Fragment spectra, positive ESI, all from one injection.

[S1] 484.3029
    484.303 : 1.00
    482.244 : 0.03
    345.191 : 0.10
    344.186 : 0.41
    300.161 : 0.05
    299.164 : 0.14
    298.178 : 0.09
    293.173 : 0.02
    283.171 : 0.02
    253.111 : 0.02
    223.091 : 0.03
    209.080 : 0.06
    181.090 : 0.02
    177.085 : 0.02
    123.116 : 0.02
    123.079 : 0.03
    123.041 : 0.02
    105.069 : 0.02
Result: C27H43NNaO5+; most likely C27H43NO5 as [M+Na]+. No structure assigned. Another ion of the same compound would help confirm this. It comes off at 504 s.
Peaks: m/z 484.303 C27H43NNaO5+ precursor; m/z 344.186 C20H26NO4+; m/z 300.161 C18H22NO3+; m/z 299.164 C19H23O3+; m/z 298.178 C17H25NNaO2+; m/z 293.173 C15H26NaO4+; m/z 209.080 C9H14NaO4+; m/z 123.116 C9H15+; m/z 123.079 C6H12NaO+

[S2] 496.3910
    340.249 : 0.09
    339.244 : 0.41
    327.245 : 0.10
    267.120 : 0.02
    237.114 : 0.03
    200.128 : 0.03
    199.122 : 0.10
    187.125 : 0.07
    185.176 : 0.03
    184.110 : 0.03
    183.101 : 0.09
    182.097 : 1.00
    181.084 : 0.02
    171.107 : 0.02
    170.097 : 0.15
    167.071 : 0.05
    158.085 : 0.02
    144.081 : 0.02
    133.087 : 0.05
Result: Candidate ion formulas, none certain: C31H50N3O2+ (score 0.39, explains 50%). Small ions: 170.097 C12H12N+. It comes off at 507 s.

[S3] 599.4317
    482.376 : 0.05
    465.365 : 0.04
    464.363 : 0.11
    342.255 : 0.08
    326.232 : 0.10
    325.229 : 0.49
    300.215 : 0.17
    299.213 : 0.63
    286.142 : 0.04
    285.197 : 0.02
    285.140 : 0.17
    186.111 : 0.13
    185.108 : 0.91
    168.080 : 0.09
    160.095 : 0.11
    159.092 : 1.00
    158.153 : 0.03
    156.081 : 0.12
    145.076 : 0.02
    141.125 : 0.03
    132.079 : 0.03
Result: Small ions: 159.092 C10H11N2+, 156.081 C11H10N+. Often a marker: 159.092 (tryptophan immonium); isomers are possible. It comes off at 514 s.

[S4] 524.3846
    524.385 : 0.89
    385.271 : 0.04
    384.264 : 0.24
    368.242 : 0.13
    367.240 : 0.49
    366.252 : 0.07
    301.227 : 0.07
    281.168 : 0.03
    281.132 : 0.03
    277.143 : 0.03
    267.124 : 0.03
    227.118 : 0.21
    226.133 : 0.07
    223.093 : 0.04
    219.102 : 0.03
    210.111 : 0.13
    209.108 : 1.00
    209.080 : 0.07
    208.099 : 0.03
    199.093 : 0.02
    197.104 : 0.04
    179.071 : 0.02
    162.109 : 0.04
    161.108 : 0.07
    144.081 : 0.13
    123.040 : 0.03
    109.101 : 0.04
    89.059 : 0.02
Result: Small ions: 161.108 C10H13N2+, 144.081 C10H10N+. It comes off at 522 s.

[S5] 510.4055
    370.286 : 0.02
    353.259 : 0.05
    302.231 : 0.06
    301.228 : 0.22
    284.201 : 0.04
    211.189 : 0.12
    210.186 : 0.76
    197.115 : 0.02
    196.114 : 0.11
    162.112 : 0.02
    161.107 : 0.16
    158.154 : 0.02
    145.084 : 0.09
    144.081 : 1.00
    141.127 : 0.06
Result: Small ions: 161.107 C10H13N2+, 144.081 C10H10N+, 141.127 C9H17O+. It comes off at 523 s.

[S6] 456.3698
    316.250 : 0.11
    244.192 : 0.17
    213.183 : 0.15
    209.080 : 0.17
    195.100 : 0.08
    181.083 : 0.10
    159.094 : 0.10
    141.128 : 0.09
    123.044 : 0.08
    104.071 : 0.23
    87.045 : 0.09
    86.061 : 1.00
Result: Tentative composition C26H50NO5+. Likely class: Carboxylic acids and derivatives. It comes off at 525 s.
Peaks: m/z 316.250 C17H34NO4+; m/z 244.192 C13H26NO3+; m/z 141.128 C9H17O+; m/z 123.044 C7H7O2+; m/z 104.071 C4H10NO2+; m/z 87.045 C4H7O2+; m/z 86.061 C4H8NO+
Candidates for C26H49NO5 [M+H]+, with the chance of each: CC(C)(C)OC(=O)CCCCCCCCCCCCCCCCC(=O)NCCCC(=O)O 18%; something else 82%

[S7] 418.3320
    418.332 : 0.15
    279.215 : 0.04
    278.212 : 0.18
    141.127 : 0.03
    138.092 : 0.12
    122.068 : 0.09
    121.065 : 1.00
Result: C26H44NO3+; most likely C26H43NO3 as [M+H]+. No structure assigned. Likely class: Phenols. It comes off at 536 s.
Peaks: m/z 418.332 C26H44NO3+ precursor; m/z 278.212 C17H28NO2+; m/z 138.092 C8H12NO+; m/z 121.065 C8H9O+

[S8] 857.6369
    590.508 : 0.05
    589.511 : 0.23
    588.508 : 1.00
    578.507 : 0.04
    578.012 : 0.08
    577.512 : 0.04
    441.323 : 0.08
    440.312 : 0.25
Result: Tentative composition C52H86N2NaO6+. Another ion of the same compound would help confirm this. It comes off at 537 s.
Peaks: m/z 577.512 C39H65N2O+; m/z 441.323 C25H45O6+

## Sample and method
Mass spectrometer: maXis
Preparation in this study: Fatty acids chemically coupled to amines; crude mixtures analysed by LC-MS/MS on a Bruker maXis Q-ToF in positive mode, Kinetex polar C18 column, water/acetonitrile with 0.1% formic acid gradient.
Run type: standard
Method: LC-MS/MS positive mode, maXis Q-ToF
Material: synthetic N-acyl amide mixture from C9:0 fatty acid
Data set: Synthetic mixtures of acyl amides
Tags: acyl amides, lipid
MassIVE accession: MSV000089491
